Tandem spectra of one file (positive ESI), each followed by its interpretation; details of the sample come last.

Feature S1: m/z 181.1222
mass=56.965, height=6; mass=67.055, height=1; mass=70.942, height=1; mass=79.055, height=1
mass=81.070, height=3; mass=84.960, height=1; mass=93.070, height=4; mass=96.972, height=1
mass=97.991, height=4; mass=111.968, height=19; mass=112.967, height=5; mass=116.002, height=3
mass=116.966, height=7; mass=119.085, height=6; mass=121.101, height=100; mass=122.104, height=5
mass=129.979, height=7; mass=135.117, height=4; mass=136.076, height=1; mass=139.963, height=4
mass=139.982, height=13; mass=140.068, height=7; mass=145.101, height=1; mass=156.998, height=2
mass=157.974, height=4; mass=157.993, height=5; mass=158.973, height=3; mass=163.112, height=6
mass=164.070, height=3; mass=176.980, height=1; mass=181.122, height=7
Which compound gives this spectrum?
C11H17O2+; most likely C11H16O2 as [M+H]+. No structure assigned. A better scan would help confirm this. (p = 0.75). RT 2.7 min.
Peak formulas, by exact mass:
  m/z 93.070 C7H9+
  m/z 119.085 C9H11+
  m/z 121.101 C9H13+
  m/z 135.117 C10H15+
  m/z 163.112 C11H15O+
  m/z 181.122 precursor

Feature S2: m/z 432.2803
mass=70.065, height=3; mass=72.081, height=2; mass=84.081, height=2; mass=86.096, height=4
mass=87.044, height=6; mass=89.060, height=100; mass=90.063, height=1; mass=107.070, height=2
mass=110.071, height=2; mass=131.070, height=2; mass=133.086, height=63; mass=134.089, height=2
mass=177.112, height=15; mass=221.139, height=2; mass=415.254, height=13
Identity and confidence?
Likely Nonaethylene glycol, OCCOCCOCCOCCOCCOCCOCCOCCOCCO (C18H38O10, [M+NH4]+). Likely class: Organooxygen compounds. (p = 0.88). RT 2.6 min.
Peak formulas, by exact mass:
  m/z 87.044 C4H7O2+
  m/z 89.060 C4H9O2+ (*CCOCCO)
  m/z 133.086 C6H13O3+ (*CCOCCOCCO)
  m/z 177.112 C8H17O4+ (*CCOCCOCCOCCO)
  m/z 415.254 C18H39O10+
Ranked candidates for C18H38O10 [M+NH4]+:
  0.88 Nonaethylene glycol, OCCOCCOCCOCCOCCOCCOCCOCCOCCO
  0.12 not listed

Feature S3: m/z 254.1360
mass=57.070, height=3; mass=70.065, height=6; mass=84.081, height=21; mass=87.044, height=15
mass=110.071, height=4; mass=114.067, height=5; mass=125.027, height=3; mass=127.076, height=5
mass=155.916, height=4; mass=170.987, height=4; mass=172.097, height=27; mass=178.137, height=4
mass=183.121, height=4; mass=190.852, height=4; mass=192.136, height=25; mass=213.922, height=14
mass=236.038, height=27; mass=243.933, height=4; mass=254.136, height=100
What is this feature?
Tentatively 9-(2-hydroxyethylamino)-9-oxononanoic acid, O=C(O)CCCCCCCC(=O)NCCO or a related isomer (C11H21NO4, [M+Na]+). This ion alone may not settle the call. (p = 0.50). RT 2.6 min.
Peak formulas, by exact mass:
  m/z 57.070 C4H9+
  m/z 70.065 C4H8N+
  m/z 84.081 C5H10N+
  m/z 87.044 C4H7O2+
  m/z 127.076 C7H11O2+
  m/z 172.097 C8H14NO3+
  m/z 192.136 C10H19NNaO+
  m/z 254.136 precursor

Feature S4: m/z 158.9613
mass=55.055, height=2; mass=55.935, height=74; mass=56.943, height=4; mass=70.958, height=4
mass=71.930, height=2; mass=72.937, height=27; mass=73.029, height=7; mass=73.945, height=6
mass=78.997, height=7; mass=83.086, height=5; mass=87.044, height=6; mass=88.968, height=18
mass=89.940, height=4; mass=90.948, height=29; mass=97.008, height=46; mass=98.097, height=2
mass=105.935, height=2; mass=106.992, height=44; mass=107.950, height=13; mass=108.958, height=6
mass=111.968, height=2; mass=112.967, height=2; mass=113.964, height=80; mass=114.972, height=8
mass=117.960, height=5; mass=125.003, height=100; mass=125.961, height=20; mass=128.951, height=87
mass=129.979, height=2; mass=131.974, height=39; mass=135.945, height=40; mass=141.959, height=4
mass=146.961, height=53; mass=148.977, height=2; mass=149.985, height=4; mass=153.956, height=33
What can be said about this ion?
Likely inorganic or metal-containing ion. (p = 0.80). RT 2.7 min.

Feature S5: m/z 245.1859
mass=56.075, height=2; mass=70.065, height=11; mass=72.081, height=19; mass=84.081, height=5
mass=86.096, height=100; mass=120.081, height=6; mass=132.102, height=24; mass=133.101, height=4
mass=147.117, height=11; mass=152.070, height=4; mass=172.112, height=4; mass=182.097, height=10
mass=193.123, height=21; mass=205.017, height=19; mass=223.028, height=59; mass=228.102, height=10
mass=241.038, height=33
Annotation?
Tentatively H-Leu-Ile-OH, CCC(C)C(NC(=O)C(N)CC(C)C)C(=O)O or a related isomer (C12H24N2O3, [M+H]+). Likely class: Carboxylic acids and derivatives. (p = 0.59). RT 2.6 min.
Peak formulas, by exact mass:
  m/z 70.065 C4H8N+
  m/z 72.081 C4H10N+
  m/z 84.081 C5H10N+
  m/z 86.096 C5H12N+
  m/z 120.081 C8H10N+
  m/z 132.102 C6H14NO2+
  m/z 147.117 C11H15+

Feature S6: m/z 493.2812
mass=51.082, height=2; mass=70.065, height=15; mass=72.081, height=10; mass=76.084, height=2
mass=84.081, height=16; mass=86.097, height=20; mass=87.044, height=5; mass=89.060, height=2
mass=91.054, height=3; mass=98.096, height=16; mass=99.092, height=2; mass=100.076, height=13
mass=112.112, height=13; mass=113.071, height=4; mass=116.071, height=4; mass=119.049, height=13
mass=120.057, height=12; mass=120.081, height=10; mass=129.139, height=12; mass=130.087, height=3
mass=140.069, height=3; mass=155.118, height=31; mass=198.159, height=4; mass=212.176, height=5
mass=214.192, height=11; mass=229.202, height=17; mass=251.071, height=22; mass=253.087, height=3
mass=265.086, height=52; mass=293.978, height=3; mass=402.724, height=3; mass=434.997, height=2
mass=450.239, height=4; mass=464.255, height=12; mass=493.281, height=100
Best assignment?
Tentatively O=C1C2c3cc(ccc3OC2c2ccc(O)cc2)C2CC(O)=NCCCN1CCCCNCCCN2 or a related isomer (C28H36N4O4, [M+H]+). Likely class: 2-arylbenzofuran flavonoids. (p = 0.52). RT 2.6 min.
Peak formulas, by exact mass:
  m/z 70.065 C4H8N+
  m/z 72.081 C4H10N+
  m/z 84.081 C5H10N+
  m/z 86.097 C5H12N+
  m/z 87.044 C4H7O2+
  m/z 91.054 C7H7+
  m/z 98.096 C6H12N+
  m/z 99.092 C5H11N2+
  m/z 100.076 C5H10NO+
  m/z 112.112 C7H14N+
  m/z 113.071 C5H9N2O+
  m/z 116.071 C5H10NO2+
  m/z 119.049 C8H7O+
  m/z 120.057 C8H8O+•
  m/z 120.081 C8H10N+
  m/z 129.139 C7H17N2+
  m/z 130.087 C6H12NO2+
  m/z 155.118 C8H15N2O+
  m/z 198.159 C10H20N3O+
  m/z 212.176 C11H22N3O+
  m/z 214.192 C11H24N3O+
  m/z 229.202 C11H25N4O+
  m/z 251.071 C16H11O3+
  m/z 253.087 C16H13O3+
  m/z 265.086 C17H13O3+
  m/z 450.239 C26H32N3O4+
  m/z 464.255 C27H34N3O4+
  m/z 493.281 precursor
Ranked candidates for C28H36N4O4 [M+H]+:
  0.37 O=C1C2c3cc(ccc3OC2c2ccc(O)cc2)C2CC(O)=NCCCN1CCCCNCCCN2
  0.08 O=C1CC2NCCCCNCCCN(CCCN1)C(=O)C1c3cc2ccc3OC1c1ccc(O)cc1
  0.08 O=C1CC2NCCCNCCCCN(CCCN1)C(=O)C=Cc1ccc(O)c(c1)Oc1ccc2cc1
  0.06 O=C1CC2NCCCNCCCCN(CCCN1)C(=O)C1c3c(cccc32)OC1c1ccc(O)cc1
  0.41 not listed

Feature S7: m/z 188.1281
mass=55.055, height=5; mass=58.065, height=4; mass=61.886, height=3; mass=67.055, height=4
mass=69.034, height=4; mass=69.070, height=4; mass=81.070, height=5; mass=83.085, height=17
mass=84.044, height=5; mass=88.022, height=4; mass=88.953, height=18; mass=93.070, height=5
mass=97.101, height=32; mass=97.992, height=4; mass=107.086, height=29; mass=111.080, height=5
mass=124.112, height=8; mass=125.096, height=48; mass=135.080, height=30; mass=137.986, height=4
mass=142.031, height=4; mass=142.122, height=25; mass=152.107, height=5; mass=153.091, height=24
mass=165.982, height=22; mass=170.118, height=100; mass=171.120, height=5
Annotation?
Tentatively 9-amino-9-oxononanoic acid, NC(=O)CCCCCCCC(=O)O (C9H17NO3, [M+H]+). Likely class: Fatty Acyls. (p = 0.51). RT 2.6 min.
Peak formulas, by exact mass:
  m/z 55.055 C4H7+
  m/z 58.065 C3H8N+
  m/z 67.055 C5H7+
  m/z 69.070 C5H9+
  m/z 81.070 C6H9+
  m/z 83.085 C6H11+
  m/z 84.044 C4H6NO+
  m/z 93.070 C7H9+
  m/z 97.101 C7H13+
  m/z 107.086 C8H11+
  m/z 111.080 C7H11O+
  m/z 124.112 C8H14N+
  m/z 125.096 C8H13O+
  m/z 135.080 C9H11O+
  m/z 142.122 C8H16NO+
  m/z 152.107 C9H14NO+
  m/z 153.091 C9H13O2+
  m/z 170.118 C9H16NO2+
Ranked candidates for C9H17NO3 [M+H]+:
  0.51 9-amino-9-oxononanoic acid, NC(=O)CCCCCCCC(=O)O
  0.07 8-amino-7-oxononanoic acid, CC(N)C(=O)CCCCCC(=O)O
  0.05 8-amino-2-methyl-8-oxooctanoic acid, CC(CCCCCC(N)=O)C(=O)O
  0.37 not listed

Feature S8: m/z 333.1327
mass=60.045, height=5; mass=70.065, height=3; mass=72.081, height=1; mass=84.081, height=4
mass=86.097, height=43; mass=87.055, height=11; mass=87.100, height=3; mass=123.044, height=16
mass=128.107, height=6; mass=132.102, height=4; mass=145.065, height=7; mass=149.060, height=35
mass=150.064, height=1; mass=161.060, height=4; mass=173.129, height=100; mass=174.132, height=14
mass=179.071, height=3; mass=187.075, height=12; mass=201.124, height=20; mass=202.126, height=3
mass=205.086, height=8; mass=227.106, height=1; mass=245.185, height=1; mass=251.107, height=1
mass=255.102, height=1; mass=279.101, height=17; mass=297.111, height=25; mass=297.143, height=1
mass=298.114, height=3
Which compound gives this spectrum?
Precursor loses 2 H2O to 297.111, 3 H2O to 279.101, C6H10O4 to 187.075. Small ions: 173.129 C8H17N2O2+, 128.107 C7H14NO+, 123.044 C7H7O2+, 87.055 C3H7N2O+, 86.097 C5H12N+, 60.045 C2H6NO+. No confident formula. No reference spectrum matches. RT 2.7 min.

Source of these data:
Organism: Mus musculus
Instrument: Q Exactive
Preparation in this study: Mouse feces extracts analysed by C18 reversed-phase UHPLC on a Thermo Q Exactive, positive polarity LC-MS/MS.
Genotype: ob/ob leptin-deficient
Medium: normal chow diet
Material: feces
Dataset: SEED - Fpr1
Keywords: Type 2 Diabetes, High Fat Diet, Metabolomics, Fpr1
